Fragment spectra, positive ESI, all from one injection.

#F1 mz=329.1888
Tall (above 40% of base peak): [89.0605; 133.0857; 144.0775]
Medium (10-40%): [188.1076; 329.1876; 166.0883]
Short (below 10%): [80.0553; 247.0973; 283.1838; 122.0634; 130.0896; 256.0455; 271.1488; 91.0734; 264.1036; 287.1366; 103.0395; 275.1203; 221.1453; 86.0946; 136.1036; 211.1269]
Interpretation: Low-mass fragments fit 103.0395 C4H7O3+, 89.0605 C4H9O2+. No formula scored well. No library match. Retention 3.0 min.

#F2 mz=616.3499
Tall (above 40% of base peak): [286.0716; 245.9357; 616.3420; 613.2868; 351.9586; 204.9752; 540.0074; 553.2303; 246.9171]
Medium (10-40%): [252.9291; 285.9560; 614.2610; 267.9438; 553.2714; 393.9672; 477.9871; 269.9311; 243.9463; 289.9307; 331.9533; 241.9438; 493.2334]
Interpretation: No formula scored well. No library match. Retention 4.7 min.

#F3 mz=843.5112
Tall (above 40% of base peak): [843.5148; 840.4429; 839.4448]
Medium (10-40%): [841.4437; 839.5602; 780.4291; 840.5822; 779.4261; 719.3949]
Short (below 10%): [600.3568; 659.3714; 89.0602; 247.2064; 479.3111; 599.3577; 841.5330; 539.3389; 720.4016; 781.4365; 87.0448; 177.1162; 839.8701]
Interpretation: Low-mass fragments fit 89.0602 C4H9O2+, 87.0448 C4H7O2+. No formula scored well. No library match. Retention 6.7 min.

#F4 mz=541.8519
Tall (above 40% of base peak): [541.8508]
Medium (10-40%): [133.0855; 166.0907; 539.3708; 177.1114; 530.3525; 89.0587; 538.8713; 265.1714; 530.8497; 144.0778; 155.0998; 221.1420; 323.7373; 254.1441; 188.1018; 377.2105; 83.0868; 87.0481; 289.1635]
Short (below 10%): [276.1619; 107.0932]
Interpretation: Low-mass fragments fit 89.0587 C4H9O2+. No formula scored well. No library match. Retention 6.7 min.

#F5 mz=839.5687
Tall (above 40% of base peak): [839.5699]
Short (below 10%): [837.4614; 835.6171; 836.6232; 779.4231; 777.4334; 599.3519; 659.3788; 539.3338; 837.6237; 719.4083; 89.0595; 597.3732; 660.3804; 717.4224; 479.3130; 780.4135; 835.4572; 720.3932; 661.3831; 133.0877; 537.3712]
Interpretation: Best ion formula, uncertain: C41H84NaO15+. This ion alone may not settle the call. Retention 6.7 min.

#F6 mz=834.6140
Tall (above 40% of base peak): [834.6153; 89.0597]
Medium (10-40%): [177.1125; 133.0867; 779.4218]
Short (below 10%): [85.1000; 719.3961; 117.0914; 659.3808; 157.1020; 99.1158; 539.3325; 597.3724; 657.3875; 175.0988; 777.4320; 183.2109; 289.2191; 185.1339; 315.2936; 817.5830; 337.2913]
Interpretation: Best ion formula, uncertain: C41H88NO15+. A better scan would help confirm this. Confidence 0.72. Retention 6.7 min.
Assigned peaks: m/z 834.6153 C41H88NO15+ (precursor) | m/z 817.5830 C41H85O15+ (loss of NH3) | m/z 183.2109 C13H27+ | m/z 175.0988 C11H13NO+• | m/z 117.0914 C6H13O2+ | m/z 99.1158 C7H15+ | m/z 89.0597 C4H9O2+
Ranked candidates for C41H84O15 [M+NH4]+: CCCCCCCCCCCCCOCCOCCOCCOCCOCCOCCOCCOCCOCCOCCOCCOCCOCCOCCO: 0.30 | none of these: 0.70

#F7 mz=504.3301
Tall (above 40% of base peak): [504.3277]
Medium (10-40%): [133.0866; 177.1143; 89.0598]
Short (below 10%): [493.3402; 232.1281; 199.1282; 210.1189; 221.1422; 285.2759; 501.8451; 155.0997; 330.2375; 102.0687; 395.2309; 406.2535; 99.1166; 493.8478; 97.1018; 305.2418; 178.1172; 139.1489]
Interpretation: Low-mass fragments fit 99.1166 C7H15+, 97.1018 C7H13+, 89.0598 C4H9O2+. No formula scored well. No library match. Retention 7.0 min.

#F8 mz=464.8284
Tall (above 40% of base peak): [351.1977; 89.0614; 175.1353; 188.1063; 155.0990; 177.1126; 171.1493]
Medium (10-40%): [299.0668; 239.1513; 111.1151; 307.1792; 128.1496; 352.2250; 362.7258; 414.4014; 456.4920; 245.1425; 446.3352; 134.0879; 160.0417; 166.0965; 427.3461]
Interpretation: Low-mass fragments fit 171.1493 C9H19N2O+, 166.0965 C8H12N3O+. No formula scored well. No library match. Retention 7.4 min.

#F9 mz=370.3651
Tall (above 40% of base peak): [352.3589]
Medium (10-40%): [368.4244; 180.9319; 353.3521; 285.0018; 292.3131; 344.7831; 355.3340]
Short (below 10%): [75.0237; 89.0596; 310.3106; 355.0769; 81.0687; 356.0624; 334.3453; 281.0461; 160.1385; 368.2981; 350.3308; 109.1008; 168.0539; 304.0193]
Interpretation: Ion formula C23H48NO2+; adduct and structure open. A better scan would help confirm this. Confidence 0.94. Retention 8.2 min.
Assigned peaks: m/z 352.3589 C23H46NO+ (loss of H2O) | m/z 334.3453 C23H44N+ (loss of 2 H2O) | m/z 310.3106 C20H40NO+ (loss of C3H8O) | m/z 109.1008 C8H13+ | m/z 81.0687 C6H9+

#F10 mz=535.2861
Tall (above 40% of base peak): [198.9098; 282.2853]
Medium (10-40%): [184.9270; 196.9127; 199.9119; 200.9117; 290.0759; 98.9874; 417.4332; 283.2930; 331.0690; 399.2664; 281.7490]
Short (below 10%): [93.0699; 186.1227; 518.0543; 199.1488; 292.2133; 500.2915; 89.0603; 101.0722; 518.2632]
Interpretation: Low-mass fragments fit 93.0699 C7H9+, 89.0603 C4H9O2+. No formula scored well. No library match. Retention 8.7 min.

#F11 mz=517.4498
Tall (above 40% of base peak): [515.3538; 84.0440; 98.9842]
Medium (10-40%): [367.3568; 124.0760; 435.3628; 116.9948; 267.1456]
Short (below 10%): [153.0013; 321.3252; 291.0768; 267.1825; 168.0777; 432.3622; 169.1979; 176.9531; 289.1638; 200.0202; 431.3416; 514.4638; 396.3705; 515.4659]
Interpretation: Low-mass fragments fit 124.0760 C7H10NO+, 84.0440 C4H6NO+. No formula scored well. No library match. Retention 9.2 min.

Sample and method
Species: Homo sapiens
Instrument: maXis impact HD
Study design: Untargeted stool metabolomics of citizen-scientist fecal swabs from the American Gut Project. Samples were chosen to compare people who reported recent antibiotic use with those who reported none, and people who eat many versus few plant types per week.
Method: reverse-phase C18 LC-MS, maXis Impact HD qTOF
Extract: 90% ethanol-water
Material: stool (fecal swab)
Data set: American Gut Phase 1 - Metabolomics
MassIVE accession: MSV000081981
